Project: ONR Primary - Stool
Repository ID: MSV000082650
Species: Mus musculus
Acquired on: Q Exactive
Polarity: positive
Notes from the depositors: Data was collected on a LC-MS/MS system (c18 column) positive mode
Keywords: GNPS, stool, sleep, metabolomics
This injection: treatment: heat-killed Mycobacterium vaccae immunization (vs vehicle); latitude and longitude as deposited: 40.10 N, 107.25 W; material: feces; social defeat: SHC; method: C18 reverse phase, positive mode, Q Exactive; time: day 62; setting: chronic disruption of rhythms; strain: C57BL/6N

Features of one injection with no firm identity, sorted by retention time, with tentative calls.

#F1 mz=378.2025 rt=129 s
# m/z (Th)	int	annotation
378.2035	9.45	precursor
261.1238	16.17	C14H17N2O3+
233.1285	11.83	C13H17N2O2+
216.1418	3.71
215.1391	88.33	C10H19N2O3+
136.0756	38.62	C8H10NO+
86.0964	3.83
70.0654	100.00	C4H8N+
Interpretation: Tentatively Tyr-Pro-Val, CC(C)C(NC(=O)C1CCCN1C(=O)C(N)Cc1ccc(O)cc1)C(=O)O or a related isomer (C19H27N3O5, [M+H]+). Likely class: Carboxylic acids and derivatives.
Candidates for C19H27N3O5 [M+H]+, with the chance of each: Tyr-Pro-Val, CC(C)C(NC(=O)C1CCCN1C(=O)C(N)Cc1ccc(O)cc1)C(=O)O 0.70; none of these 0.30

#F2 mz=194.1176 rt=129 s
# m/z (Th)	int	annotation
194.1176	100.00	precursor
135.0439	67.68	C8H7O2+ (loss of C3H9N)
133.1004	2.37
107.0493	3.18	C7H7O+ (loss of C4H9NO)
91.0541	2.30
87.0441	2.40
58.0656	19.82	C3H8N+
Interpretation: Tentatively (4-carboxyphenyl)methyl-trimethylazanium, C[N+](C)(C)Cc1ccc(C(=O)O)cc1 (C11H16NO2, [M]+).
Candidates for C11H16NO2 [M]+, with the chance of each: (4-carboxyphenyl)methyl-trimethylazanium, C[N+](C)(C)Cc1ccc(C(=O)O)cc1 0.57; (3-carboxyphenyl)methyl-trimethylazanium, C[N+](C)(C)Cc1cccc(C(=O)O)c1 0.06; none of these 0.37

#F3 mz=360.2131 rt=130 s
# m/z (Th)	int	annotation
243.1342	12.71	C11H19N2O4+
231.1705	8.65	C11H23N2O3+
225.1227	15.42	C11H17N2O3+
215.1392	82.71	C10H19N2O3+
197.1283	63.09	C10H17N2O2+
184.0365	3.81
170.1183	4.53	C9H16NO2+
141.0658	13.15	C6H9N2O2+
129.0658	14.37	C5H9N2O2+
118.0863	100.00	C5H12NO2+
102.0551	17.98	C4H8NO2+
86.0965	86.33	C5H12N+
84.0444	21.40	C4H6NO+
72.0811	79.74	C4H10N+
Interpretation: Tentatively Glu-Ile-Val, CCC(C)C(NC(=O)C(N)CCC(=O)O)C(=O)NC(C(=O)O)C(C)C or a related isomer (C16H29N3O6, [M+H]+). Likely class: Polypeptides.
Candidates for C16H29N3O6 [M+H]+, with the chance of each: Glu-Ile-Val, CCC(C)C(NC(=O)C(N)CCC(=O)O)C(=O)NC(C(=O)O)C(C)C 0.34; Glu-Leu-Val, CC(C)CC(NC(=O)C(N)CCC(=O)O)C(=O)NC(C(=O)O)C(C)C 0.09; none of these 0.57

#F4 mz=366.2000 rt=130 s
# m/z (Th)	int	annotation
261.1596	4.28	C15H21N2O2+
233.1646	48.24	C14H21N2O+
157.1344	3.48
140.0978	3.71
138.0550	7.86	C7H8NO2+
123.8921	3.65
120.0808	100.00	C8H10N+
110.0712	3.71
105.8637	3.90
86.0965	63.33	C5H12N+
70.0652	4.02	C4H8N+
Interpretation: Tentatively Phe-Leu-Ser, CC(C)CC(NC(=O)C(N)Cc1ccccc1)C(=O)NC(CO)C(=O)O or a related isomer (C18H27N3O5, [M+H]+). Likely class: Polypeptides.
Candidates for C18H27N3O5 [M+H]+, with the chance of each: Phe-Ile-Ser, CCC(C)C(NC(=O)C(N)Cc1ccccc1)C(=O)NC(CO)C(=O)O 0.17; Phe-Leu-Ser, CC(C)CC(NC(=O)C(N)Cc1ccccc1)C(=O)NC(CO)C(=O)O 0.17; Leu-Phe-Ser, CC(C)CC(N)C(=O)NC(Cc1ccccc1)C(=O)NC(CO)C(=O)O 0.03; none of these 0.63

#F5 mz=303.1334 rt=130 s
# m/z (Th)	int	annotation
303.1336	78.32	precursor
286.1285	12.57
285.1227	100.00	C16H17N2O3+ (loss of H2O)
225.1004	5.83
210.9549	3.52
207.0909	5.01	C14H11N2+ (loss of C2H8O4)
195.0915	79.79	C13H11N2+
185.1284	3.71
157.1333	4.50
86.0965	21.81	C5H12N+
72.0811	3.71
70.0655	3.77
61.0290	3.15
Interpretation: Tentatively Aspergillspin B, OCC(O)C(O)CC(O)c1nccc2c1[nH]c1ccccc12 (C16H18N2O4, [M+H]+).
Candidates for C16H18N2O4 [M+H]+, with the chance of each: Aspergillspin B, OCC(O)C(O)CC(O)c1nccc2c1[nH]c1ccccc12 0.67; none of these 0.33

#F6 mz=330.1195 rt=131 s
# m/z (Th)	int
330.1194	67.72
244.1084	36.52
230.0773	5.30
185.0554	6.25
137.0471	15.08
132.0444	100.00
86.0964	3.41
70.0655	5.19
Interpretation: Small ions: 70.0655 C4H8N+.

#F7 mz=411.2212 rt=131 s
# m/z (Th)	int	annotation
411.2210	100.00	precursor
395.3849	8.83
298.1369	80.47	C11H21N3NaO5+
209.2392	7.32
203.0532	35.03
199.0688	37.74	C6H12N2NaO4+
181.1445	6.17	C9H17N4+
104.1251	6.21
86.0966	6.46	C5H12N+
74.9334	5.92
70.0653	6.54	C4H8N+
66.9466	4.87
57.9334	5.36
Interpretation: Likely formula C17H32N4O6 ([M+Na]+, ion C17H32N4NaO6+). Another ion of the same compound would help confirm this.

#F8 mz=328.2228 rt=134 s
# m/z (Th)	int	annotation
328.2230	10.07	precursor
229.1546	11.30	C11H21N2O3+ (loss of C5H9NO)
216.1422	5.87
215.1391	100.00	C10H19N2O3+
211.1442	7.63	C11H19N2O2+
183.1491	8.93	C10H19N2O+
169.1333	3.61
86.0965	19.56	C5H12N+
72.0811	5.69	C4H10N+
70.0654	75.44	C4H8N+
Interpretation: Tentatively CCC(C)C(NC(=O)C1CCCN1C(=O)C(N)C(C)C)C(=O)O or a related isomer (C16H29N3O4, [M+H]+). Likely class: Carboxylic acids and derivatives.
Candidates for C16H29N3O4 [M+H]+, with the chance of each: Ile-Pro-Val, CCC(C)C(N)C(=O)N1CCCC1C(=O)NC(C(=O)O)C(C)C 0.28; Leu-Pro-Val, CC(C)CC(N)C(=O)N1CCCC1C(=O)NC(C(=O)O)C(C)C 0.10; CCC(C)C(NC(=O)C1CCCN1C(=O)C(N)C(C)C)C(=O)O 0.03; none of these 0.59

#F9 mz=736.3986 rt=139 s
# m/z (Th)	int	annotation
375.2051	15.41	C20H23N8+
362.2024	21.39
291.1650	18.40
262.1187	37.55	C13H16N3O3+
234.1446	9.86	C9H20N3O4+
234.1237	100.00	C12H16N3O2+
217.0978	20.83	C12H13N2O2+
175.0866	18.84	C10H11N2O+
147.1125	17.72	C6H15N2O2+
130.0650	8.15	C9H8N+
129.1023	27.69	C6H13N2O+
120.0808	59.38	C8H10N+
86.0965	70.07	C5H12N+
84.0811	18.44	C5H10N+
Interpretation: Likely formula C33H53N9O10 ([M+H]+, ion C33H54N9O10+). Likely class: Polypeptides.
Candidates for C33H53N9O10 [M+H]+, with the chance of each: CC(C)CC(NC(=O)C(Cc1ccccc1)NC(=O)C(N)CC(N)=O)C(=O)NC(C)C(=O)NCC(=O)NC(CO)C(=O)NC(CCCCN)C(=O)O (in silico) 0.16; none of these 0.84

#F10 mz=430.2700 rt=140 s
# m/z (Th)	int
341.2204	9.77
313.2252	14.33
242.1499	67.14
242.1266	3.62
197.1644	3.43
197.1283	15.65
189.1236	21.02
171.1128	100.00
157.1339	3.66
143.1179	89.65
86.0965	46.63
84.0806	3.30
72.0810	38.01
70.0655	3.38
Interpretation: Candidate ion formulas, none certain: C24H36N3O4+, score 0.81. The first would be C24H35N3O4 as [M+H]+. Assuming C24H36N3O4+: peaks explained: 242.1499 C11H20N3O3+, 197.1283 C10H17N2O2+, 189.1236 C8H17N2O3+, 171.1128 C8H15N2O2+, 143.1179 C7H15N2O+, 86.0965 C5H12N+, 72.0810 C4H10N+.

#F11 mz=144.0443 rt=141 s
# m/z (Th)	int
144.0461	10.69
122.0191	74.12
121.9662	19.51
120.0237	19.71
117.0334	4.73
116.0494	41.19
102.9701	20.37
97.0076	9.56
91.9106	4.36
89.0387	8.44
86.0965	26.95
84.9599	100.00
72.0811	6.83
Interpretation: Composition C9H6NO+; not identified further. Much of the strong signal is not assigned to this ion.

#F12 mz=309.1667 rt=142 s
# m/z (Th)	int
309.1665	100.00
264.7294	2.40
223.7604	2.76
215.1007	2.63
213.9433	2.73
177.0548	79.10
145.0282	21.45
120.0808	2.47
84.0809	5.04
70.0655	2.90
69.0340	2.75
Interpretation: Small ions: 84.0809 C5H10N+.

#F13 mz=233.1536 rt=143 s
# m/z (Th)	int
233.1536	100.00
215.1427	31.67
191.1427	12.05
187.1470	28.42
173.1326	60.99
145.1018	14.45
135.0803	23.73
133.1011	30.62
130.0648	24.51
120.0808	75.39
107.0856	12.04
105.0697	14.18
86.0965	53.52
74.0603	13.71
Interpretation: Mass differences fit H2O to 215.1427, C2H2O to 191.1427, C2H4O2 to 173.1326. Small ions: 173.1326 C13H17+, 145.1018 C11H13+, 135.0803 C9H11O+, 133.1011 C10H13+, 107.0856 C8H11+, 105.0697 C8H9+, 86.0965 C5H12N+.

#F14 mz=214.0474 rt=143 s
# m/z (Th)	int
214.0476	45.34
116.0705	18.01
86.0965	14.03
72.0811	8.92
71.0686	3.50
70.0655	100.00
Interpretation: Ion formula probably C10H9NNaO3+. Another ion of the same compound would help confirm this.

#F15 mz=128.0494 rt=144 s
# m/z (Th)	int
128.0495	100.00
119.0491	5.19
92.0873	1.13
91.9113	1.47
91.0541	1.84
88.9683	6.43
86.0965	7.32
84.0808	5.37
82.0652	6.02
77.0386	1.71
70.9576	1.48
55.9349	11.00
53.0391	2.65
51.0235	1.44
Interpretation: Composition C9H6N+; not identified further. Another ion of the same compound would help confirm this.

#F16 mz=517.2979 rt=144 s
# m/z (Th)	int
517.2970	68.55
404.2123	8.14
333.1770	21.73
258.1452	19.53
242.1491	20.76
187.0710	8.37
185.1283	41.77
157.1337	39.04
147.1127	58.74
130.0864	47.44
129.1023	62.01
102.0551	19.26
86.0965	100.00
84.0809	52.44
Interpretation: Small ions: 157.1337 C8H17N2O+, 147.1127 C6H15N2O2+, 130.0864 C6H12NO2+, 129.1023 C6H13N2O+, 102.0551 C4H8NO2+, 86.0965 C5H12N+, 84.0809 C5H10N+. Candidate ion formulas, none certain: C22H41N6O8+, score 0.11.

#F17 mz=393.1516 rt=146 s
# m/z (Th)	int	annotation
393.1544	21.12	precursor
346.1003	6.88
300.1084	72.36	C14H14N5O3+ (loss of C2H7NO3)
279.1361	6.56	C15H15N6+
240.0878	27.61	C12H10N5O+
216.0882	100.00	C10H10N5O+
129.1019	6.59	C6H13N2O+
120.0807	8.64	C8H10N+
111.0997	5.73
110.1484	5.66
86.0967	12.87	C5H12N+
72.0811	7.72	C4H10N+
70.0654	33.86	C4H8N+
51.0317	4.92
Interpretation: Ion formula probably C16H21N6O6+.
Candidates for C16H20N6O6 [M+H]+, with the chance of each: COC(=O)NC(C(=O)OC)C(O)Cc1c(C)nc2n(C)c3nc[nH]c3c(=O)n12 0.52; none of these 0.48

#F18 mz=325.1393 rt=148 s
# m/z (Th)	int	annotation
325.1377	14.72	precursor
307.1281	32.67	C15H19N2O5+ (loss of H2O)
191.0815	100.00	C10H11N2O2+
120.0813	4.69	C8H10N+
99.0442	4.64	C5H7O2+
86.0964	6.34	C5H12N+
84.0807	3.19
81.0335	19.56	C5H5O+
70.0655	3.49
69.0338	5.20	C4H5O+
Interpretation: Tentatively Quinoxalinedione + 2Methyl +, Cc1cc2[nH]c(=O)c(=O)n(CC(O)C(O)C(O)CO)c2cc1C (C15H20N2O6, [M+H]+).
Candidates for C15H20N2O6 [M+H]+, with the chance of each: Quinoxalinedione + 2Methyl +, Cc1cc2[nH]c(=O)c(=O)n(CC(O)C(O)C(O)CO)c2cc1C 0.66; none of these 0.34

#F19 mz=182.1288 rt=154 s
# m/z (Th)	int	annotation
182.1288	100.00	precursor
165.0547	2.80
154.1227	0.88
140.0818	10.38	C6H10N3O+ (loss of C3H6)
139.0739	23.73	C6H9N3O+•
136.0756	7.79	C8H10NO+ (loss of CH6N2)
126.0662	17.83	C5H8N3O+ (loss of C4H8)
124.0504	0.93
123.0439	4.10
119.0490	2.39
112.1120	1.26	C7H14N+ (loss of C2H2N2O)
91.9122	0.83
Interpretation: Likely formula C9H15N3O ([M+H]+, ion C9H16N3O+).

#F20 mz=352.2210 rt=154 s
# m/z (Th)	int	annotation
352.2196	100.00	precursor
330.7169	6.76
253.1521	24.98	C11H22N2NaO3+ (loss of C5H9NO)
239.1363	9.71	C10H20N2NaO3+
235.1431	7.33
129.1385	8.72	C7H17N2+
112.1120	10.71	C7H14N+
86.0966	13.35	C5H12N+
70.0652	7.68	C4H8N+
70.0541	7.47
55.9716	4.46
Interpretation: Ion formula probably C16H31N3NaO4+.
Candidates for C16H31N3O4 [M+Na]+, with the chance of each: Leu-Val-Val, CC(C)CC(N)C(=O)NC(C(=O)NC(C(=O)O)C(C)C)C(C)C 0.10; CCC(NC(=O)C(NC(=O)C(N)CC(C)C)C(C)CC)C(=O)O (in silico) 0.04; CCC(NC(=O)C(N)C(C)CC)C(=O)NC(CC(C)C)C(=O)O (in silico) 0.03; none of these 0.83

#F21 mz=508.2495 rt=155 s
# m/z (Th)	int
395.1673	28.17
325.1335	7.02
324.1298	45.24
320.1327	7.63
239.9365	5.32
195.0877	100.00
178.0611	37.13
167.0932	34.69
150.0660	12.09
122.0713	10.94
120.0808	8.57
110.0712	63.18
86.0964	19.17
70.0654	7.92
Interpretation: Small ions: 167.0932 C7H11N4O+, 122.0713 C6H8N3+, 120.0808 C8H10N+, 110.0712 C5H8N3+, 86.0964 C5H12N+, 70.0654 C4H8N+.

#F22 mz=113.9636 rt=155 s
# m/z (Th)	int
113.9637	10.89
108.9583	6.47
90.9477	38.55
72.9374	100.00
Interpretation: Reads as iron adduct ion (FeC2H4NO+).

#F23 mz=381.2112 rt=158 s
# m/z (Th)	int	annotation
381.2119	100.00	precursor
302.7687	3.31
296.8002	3.01
269.1289	4.49
268.1264	93.75	C10H19N3NaO4+
222.1218	6.32	C9H17N3NaO2+
155.0425	52.15	C4H8N2NaO3+
121.0840	3.09
120.0806	7.72	C8H10N+
86.0965	3.48
84.0809	3.28
70.0653	4.61	C4H8N+
Interpretation: Likely formula C16H30N4O5 ([M+Na]+, ion C16H30N4NaO5+).

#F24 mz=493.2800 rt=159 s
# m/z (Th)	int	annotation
493.2813	94.82	precursor
265.0859	100.00	C17H13O3+
251.0698	37.11	C16H11O3+
229.2025	24.50	C11H25N4O+
155.1179	74.41	C8H15N2O+
129.1386	11.05	C7H17N2+
120.0807	21.02	C8H10N+
120.0572	19.25	C8H8O+•
119.0494	38.99	C8H7O+
112.1120	24.28	C7H14N+
100.0758	24.68	C5H10NO+
98.0965	27.44	C6H12N+
84.0809	11.99	C5H10N+
70.0655	21.73	C4H8N+
Interpretation: Tentatively O=C1C2c3cc(ccc3OC2c2ccc(O)cc2)C2CC(O)=NCCCN1CCCCNCCCN2 or a related isomer (C28H36N4O4, [M+H]+). Likely class: 2-arylbenzofuran flavonoids.
Candidates for C28H36N4O4 [M+H]+, with the chance of each: O=C1C2c3cc(ccc3OC2c2ccc(O)cc2)C2CC(O)=NCCCN1CCCCNCCCN2 0.37; O=C1CC2NCCCCNCCCN(CCCN1)C(=O)C1c3cc2ccc3OC1c1ccc(O)cc1 0.08; O=C1CC2NCCCNCCCCN(CCCN1)C(=O)C=Cc1ccc(O)c(c1)Oc1ccc2cc1 0.08; O=C1CC2NCCCNCCCCN(CCCN1)C(=O)C1c3c(cccc32)OC1c1ccc(O)cc1 0.06; none of these 0.41

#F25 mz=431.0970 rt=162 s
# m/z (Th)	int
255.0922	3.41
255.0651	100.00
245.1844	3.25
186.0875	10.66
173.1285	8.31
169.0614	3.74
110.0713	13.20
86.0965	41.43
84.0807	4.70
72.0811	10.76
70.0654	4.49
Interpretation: Mass differences fit C6H8O6 to 255.0651. Small ions: 173.1285 C8H17N2O2+, 110.0713 C5H8N3+, 86.0965 C5H12N+, 72.0811 C4H10N+.

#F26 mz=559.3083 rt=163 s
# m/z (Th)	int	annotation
341.2185	16.66
332.1815	9.00	C14H26N3O6+
243.1338	23.80	C11H19N2O4+
228.1343	46.44	C10H18N3O3+
215.1391	18.25	C10H19N2O3+
214.1552	3.23
201.0869	13.10	C8H13N2O4+
200.1393	100.00	C9H18N3O2+
183.1127	14.92	C9H15N2O2+
155.1179	16.52	C8H15N2O+
141.1022	10.08	C7H13N2O+
102.0549	3.40
86.0965	85.40	C5H12N+
72.0811	4.27	C4H10N+
Interpretation: Likely formula C24H42N6O9 ([M+H]+, ion C24H43N6O9+).

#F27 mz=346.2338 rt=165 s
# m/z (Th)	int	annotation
233.1495	34.64	C10H21N2O4+
215.1394	40.72	C10H19N2O3+
197.1284	7.62	C10H17N2O2+
187.1441	46.04	C9H19N2O2+
169.1335	3.58
152.1070	7.26	C9H14NO+
142.1228	25.59	C8H16NO+
132.1020	9.77	C6H14NO2+
86.0965	100.00	C5H12N+
74.0602	23.50	C3H8NO+
Interpretation: Tentatively Thr-Leu-Ile, CCC(C)C(NC(=O)C(CC(C)C)NC(=O)C(N)C(C)O)C(=O)O or a related isomer (C16H31N3O5, [M+H]+). Likely class: Polypeptides.
Candidates for C16H31N3O5 [M+H]+, with the chance of each: Thr-Ile-Ile, CCC(C)C(NC(=O)C(NC(=O)C(N)C(C)O)C(C)CC)C(=O)O 0.13; Thr-Ile-Leu, CCC(C)C(NC(=O)C(N)C(C)O)C(=O)NC(CC(C)C)C(=O)O 0.07; Thr-Leu-Ile, CCC(C)C(NC(=O)C(CC(C)C)NC(=O)C(N)C(C)O)C(=O)O 0.05; none of these 0.75

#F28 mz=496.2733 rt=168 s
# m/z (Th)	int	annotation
496.2747	100.00	precursor
425.2373	29.96	C18H34N4NaO6+ (loss of C3H5NO)
381.2093	8.12
379.2338	6.63	C19H31N4O4+
312.1526	27.44
294.1429	7.04	C12H21N3NaO4+
259.2995	6.52
201.1239	11.21	C9H17N2O3+
173.1282	30.96	C8H17N2O2+
142.0474	11.31	C4H9NNaO3+
120.0814	11.55	C8H10N+
95.1220	6.29
86.0965	70.65	C5H12N+
70.0655	9.47	C4H8N+
Interpretation: Ion formula probably C21H39N5NaO7+.

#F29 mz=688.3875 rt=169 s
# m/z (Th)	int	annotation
371.1915	3.80
327.1313	4.12
298.1390	9.22	C13H20N3O5+
258.1083	7.15	C10H16N3O5+
242.1504	31.64	C11H20N3O3+
225.1233	14.12	C11H17N2O3+
208.0968	3.70
199.0708	7.75	C8H11N2O4+
159.1133	6.19	C7H15N2O2+
131.1178	29.03	C6H15N2O+
101.0712	3.64
86.0965	100.00	C5H12N+
84.0444	7.54	C4H6NO+
72.0811	26.42	C4H10N+
Interpretation: Likely formula C30H53N7O11 ([M+H]+, ion C30H54N7O11+).
